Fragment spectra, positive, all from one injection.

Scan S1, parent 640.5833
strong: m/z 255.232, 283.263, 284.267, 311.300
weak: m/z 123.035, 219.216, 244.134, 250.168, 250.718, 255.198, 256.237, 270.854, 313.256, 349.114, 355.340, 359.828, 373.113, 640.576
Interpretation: Tentative composition C39H78NO5+. RT = 7.0 min

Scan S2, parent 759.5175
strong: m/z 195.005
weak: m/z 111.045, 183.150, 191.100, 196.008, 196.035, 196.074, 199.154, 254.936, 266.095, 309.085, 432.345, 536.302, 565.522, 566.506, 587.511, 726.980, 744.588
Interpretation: Tentative composition C39H77NaO10P+. RT = 7.8 min

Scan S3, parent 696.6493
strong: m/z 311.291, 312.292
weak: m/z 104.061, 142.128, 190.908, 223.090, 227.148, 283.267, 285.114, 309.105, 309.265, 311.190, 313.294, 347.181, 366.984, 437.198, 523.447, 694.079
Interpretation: Tentative composition C43H86NO5+. Much of the strong signal is not assigned to this ion. RT = 8.7 min

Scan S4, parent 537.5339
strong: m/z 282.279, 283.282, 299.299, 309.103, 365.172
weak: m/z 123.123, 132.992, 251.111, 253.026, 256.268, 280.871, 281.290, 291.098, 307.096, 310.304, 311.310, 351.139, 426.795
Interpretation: Tentative composition C34H69N2O2+. RT = 8.8 min

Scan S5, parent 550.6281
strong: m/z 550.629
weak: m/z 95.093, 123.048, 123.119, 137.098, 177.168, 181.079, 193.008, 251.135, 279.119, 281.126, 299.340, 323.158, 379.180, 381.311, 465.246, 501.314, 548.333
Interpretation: Tentative composition C38H80N+. RT = 9.4 min

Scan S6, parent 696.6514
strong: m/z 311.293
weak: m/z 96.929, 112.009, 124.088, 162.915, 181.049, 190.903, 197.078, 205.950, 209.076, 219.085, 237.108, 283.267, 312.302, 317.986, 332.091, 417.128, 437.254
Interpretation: Tentative composition C43H86NO5+. RT = 9.5 min

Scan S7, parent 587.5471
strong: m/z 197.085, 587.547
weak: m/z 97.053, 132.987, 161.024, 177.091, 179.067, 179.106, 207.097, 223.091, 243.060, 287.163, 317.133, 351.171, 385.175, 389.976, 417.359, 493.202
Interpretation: Tentative composition C36H72N2NaO2+. This ion alone may not settle the call. RT = 10.4 min

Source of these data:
Source: Bacillus subtilis
Mass spectrometer: maXis
Run type: standard
Strain: EA-CB0015
Title: Morphotypes of Bacillus subtilis EA-CB0015
MassIVE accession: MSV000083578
